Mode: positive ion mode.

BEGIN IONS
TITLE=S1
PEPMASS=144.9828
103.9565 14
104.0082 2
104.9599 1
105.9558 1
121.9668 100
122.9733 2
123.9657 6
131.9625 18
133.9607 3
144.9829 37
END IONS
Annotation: Reads as inorganic or metal-containing ion. A better scan would help confirm this. Estimated probability 0.73. RT 442 s.

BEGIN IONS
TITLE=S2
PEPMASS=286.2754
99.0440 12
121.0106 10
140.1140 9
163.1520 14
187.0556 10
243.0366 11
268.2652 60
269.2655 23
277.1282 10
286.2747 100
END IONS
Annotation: Composition C17H36NO2+; not identified further. A better scan would help confirm this. RT 442 s.

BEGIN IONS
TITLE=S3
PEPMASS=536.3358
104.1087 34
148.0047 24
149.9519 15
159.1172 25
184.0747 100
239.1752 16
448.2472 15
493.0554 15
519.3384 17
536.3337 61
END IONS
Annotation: Ion formula probably C26H51NO8P+. RT 443 s.

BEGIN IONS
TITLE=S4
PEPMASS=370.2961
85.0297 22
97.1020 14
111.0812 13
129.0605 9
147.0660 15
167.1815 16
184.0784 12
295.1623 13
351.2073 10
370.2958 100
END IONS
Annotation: Ion formula probably C21H40NO4+. A better scan would help confirm this. RT 443 s.

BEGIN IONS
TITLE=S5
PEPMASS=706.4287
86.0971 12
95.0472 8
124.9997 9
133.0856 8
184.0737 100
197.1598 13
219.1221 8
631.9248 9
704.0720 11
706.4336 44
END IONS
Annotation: Small ions: 86.0971 C5H12N+. RT 444 s.

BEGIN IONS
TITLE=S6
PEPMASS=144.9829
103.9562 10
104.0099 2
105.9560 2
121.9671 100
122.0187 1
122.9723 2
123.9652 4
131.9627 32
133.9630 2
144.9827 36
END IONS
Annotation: Probably not a sample metabolite as such: iron adduct ion, FeC3H7NO2+. A better scan would help confirm this. Estimated probability 0.91. RT 444 s.

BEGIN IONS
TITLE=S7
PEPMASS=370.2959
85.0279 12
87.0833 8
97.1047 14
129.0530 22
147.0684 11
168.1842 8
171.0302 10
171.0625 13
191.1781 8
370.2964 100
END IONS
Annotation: Ion formula probably C21H40NO4+. A better scan would help confirm this. RT 445 s.

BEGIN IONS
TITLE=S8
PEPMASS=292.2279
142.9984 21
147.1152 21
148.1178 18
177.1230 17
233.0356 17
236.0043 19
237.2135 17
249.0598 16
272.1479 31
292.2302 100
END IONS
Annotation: Ion formula probably C18H30NO2+. Much of the strong signal is not assigned to this ion. RT 446 s.

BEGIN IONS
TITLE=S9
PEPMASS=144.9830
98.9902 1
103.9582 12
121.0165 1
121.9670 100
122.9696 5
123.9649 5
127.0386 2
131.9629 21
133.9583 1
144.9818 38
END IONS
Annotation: Reads as inorganic or metal-containing ion. A better scan would help confirm this. Estimated probability 0.57. RT 447 s.

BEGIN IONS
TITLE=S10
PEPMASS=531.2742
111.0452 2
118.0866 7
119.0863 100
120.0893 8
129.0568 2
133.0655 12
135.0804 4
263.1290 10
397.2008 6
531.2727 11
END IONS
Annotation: Small ions: 119.0863 C9H11+, 118.0866 C5H12NO2+. RT 449 s.

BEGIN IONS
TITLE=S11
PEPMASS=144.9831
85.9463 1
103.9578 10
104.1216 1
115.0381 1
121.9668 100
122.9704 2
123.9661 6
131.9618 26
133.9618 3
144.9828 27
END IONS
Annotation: Reads as inorganic or metal-containing ion. A better scan would help confirm this. Estimated probability 0.63. RT 451 s.

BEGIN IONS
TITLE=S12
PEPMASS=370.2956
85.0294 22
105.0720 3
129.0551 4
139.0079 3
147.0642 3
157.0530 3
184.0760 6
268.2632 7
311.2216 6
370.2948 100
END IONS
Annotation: Ion formula probably C21H40NO4+. Estimated probability 0.85. RT 452 s.
Peaks:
  370.2948 = precursor
  311.2216 = C18H31O4+ (loss of C3H9N)
  268.2632 = C17H34NO+
  129.0551 = C6H9O3+
  85.0294 = C4H5O2+

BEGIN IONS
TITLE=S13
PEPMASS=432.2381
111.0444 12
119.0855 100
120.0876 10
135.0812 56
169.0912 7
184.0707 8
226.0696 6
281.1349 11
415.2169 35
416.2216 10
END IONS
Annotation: Ion formula probably C24H34NO6+. Estimated probability 0.87. RT 452 s.
Peaks:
  135.0812 = C9H11O+
  119.0855 = C9H11+
  111.0444 = C6H7O2+

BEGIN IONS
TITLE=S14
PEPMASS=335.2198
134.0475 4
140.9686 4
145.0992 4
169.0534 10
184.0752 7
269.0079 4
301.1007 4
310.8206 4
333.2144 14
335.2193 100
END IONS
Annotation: Not annotated. RT 453 s.

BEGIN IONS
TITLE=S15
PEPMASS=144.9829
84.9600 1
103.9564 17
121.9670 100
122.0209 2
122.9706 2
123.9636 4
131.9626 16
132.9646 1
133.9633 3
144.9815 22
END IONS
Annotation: Reads as inorganic or metal-containing ion. A better scan would help confirm this. Estimated probability 0.67. RT 454 s.

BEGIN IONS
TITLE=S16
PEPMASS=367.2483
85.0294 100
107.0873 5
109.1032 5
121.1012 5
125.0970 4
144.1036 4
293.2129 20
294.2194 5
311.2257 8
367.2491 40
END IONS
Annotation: Ion formula probably C21H35O5+. Estimated probability 0.72. RT 454 s.
Peaks:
  367.2491 = precursor
  293.2129 = C18H29O3+ (loss of C3H6O2)
  125.0970 = C8H13O+
  121.1012 = C9H13+
  85.0294 = C4H5O2+

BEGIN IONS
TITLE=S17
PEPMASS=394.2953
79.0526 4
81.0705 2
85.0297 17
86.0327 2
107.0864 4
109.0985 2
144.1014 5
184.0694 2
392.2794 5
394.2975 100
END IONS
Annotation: Ion formula probably C23H40NO4+. Estimated probability 0.78. RT 455 s.
Peaks:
  394.2975 = precursor
  107.0864 = C8H11+
  85.0297 = C4H5O2+
  81.0705 = C6H9+

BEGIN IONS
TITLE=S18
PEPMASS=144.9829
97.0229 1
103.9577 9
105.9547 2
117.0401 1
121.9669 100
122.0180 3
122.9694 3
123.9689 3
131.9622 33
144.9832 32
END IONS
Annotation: Reads as inorganic or metal-containing ion. Estimated probability 0.80. RT 455 s.

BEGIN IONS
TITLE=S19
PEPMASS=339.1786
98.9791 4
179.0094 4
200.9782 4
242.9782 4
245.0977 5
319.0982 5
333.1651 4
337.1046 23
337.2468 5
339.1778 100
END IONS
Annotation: Ion formula probably C16H28NaO6+. This ion alone may not settle the call. RT 457 s.

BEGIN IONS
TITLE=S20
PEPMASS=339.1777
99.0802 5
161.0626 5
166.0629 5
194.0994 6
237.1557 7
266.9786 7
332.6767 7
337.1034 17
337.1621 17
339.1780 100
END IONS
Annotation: Composition C16H28NaO6+; not identified further. This ion alone may not settle the call. RT 458 s.

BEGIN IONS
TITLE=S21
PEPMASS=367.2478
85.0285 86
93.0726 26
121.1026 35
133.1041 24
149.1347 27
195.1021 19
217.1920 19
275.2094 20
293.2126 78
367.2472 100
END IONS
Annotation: Composition C21H35O5+; not identified further. RT 459 s.

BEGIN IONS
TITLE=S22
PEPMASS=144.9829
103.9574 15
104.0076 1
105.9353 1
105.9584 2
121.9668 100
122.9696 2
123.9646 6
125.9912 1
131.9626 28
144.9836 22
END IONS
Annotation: Reads as inorganic or metal-containing ion. A better scan would help confirm this. Estimated probability 0.62. RT 460 s.

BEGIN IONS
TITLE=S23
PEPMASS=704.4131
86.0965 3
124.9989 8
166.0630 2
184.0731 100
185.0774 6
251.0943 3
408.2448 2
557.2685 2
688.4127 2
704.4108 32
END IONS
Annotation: Ion formula probably C35H63NO11P+. Estimated probability 0.62. RT 460 s.
Peaks:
  704.4108 = precursor
  184.0731 = C9H12O4+•

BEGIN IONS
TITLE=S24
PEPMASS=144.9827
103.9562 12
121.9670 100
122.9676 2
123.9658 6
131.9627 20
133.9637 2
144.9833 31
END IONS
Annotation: Reads as inorganic or metal-containing ion. A better scan would help confirm this. Estimated probability 0.63. RT 461 s.

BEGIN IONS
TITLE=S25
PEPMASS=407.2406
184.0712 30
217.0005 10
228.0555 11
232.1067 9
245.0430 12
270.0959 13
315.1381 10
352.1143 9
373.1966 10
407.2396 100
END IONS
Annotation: Unassigned. RT 461 s.

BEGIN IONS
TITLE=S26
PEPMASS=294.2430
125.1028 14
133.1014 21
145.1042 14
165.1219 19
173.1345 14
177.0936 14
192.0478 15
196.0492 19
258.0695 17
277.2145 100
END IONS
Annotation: Composition C18H32NO2+; not identified further. Much of the strong signal is not assigned to this ion. RT 462 s.

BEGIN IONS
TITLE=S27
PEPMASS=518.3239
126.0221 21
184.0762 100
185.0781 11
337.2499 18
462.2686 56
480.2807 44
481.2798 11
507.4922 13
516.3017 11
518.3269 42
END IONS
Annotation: A weak lead: LPC 18:3, C26H48NO7P, [M+H]+. RT 463 s.

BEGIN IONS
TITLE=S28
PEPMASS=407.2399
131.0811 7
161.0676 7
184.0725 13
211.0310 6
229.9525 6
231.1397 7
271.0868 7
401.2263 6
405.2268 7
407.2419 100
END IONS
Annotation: Unassigned. RT 463 s.

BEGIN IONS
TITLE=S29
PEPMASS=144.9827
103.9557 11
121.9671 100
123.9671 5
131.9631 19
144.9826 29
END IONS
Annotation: Reads as inorganic or metal-containing ion. A better scan would help confirm this. Estimated probability 0.74. RT 464 s.

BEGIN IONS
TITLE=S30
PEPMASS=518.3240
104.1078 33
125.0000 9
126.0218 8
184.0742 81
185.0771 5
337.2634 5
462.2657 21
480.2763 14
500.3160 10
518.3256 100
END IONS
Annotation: A weak lead: LPC 18:3, C26H48NO7P, [M+H]+. A better scan would help confirm this. Estimated probability 0.60. RT 465 s.
Peaks:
  518.3256 = precursor
  500.3160 = C26H47NO6P+ (loss of H2O)
  462.2657 = C22H41NO7P+ (loss of C4H8)
  184.0742 = C5H15NO4P+
  125.0000 = C2H6O4P+
  104.1078 = C5H14NO+

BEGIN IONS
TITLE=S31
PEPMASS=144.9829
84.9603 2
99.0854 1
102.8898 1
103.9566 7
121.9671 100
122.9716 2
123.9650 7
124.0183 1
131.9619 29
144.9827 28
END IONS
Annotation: Reads as inorganic or metal-containing ion. Estimated probability 0.80. RT 466 s.

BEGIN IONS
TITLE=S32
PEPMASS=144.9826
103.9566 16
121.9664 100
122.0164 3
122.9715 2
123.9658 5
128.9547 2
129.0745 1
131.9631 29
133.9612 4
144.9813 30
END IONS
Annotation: Reads as inorganic or metal-containing ion. Estimated probability 0.80. RT 467 s.

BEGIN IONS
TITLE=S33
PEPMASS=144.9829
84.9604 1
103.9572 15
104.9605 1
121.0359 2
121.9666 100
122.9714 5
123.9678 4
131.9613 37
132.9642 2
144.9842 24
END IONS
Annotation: Reads as inorganic or metal-containing ion. Estimated probability 0.80. RT 469 s.

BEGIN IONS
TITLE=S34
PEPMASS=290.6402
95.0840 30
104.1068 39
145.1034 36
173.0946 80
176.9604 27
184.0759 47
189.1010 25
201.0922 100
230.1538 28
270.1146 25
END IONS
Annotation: Unknown. RT 469 s.

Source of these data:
Sample origin: Mus musculus
Acquired on: maXis 4G
Preparation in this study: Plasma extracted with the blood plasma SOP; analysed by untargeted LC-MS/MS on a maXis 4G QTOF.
Group: germ-free mouse
Project: Nobel twin study blood plasma
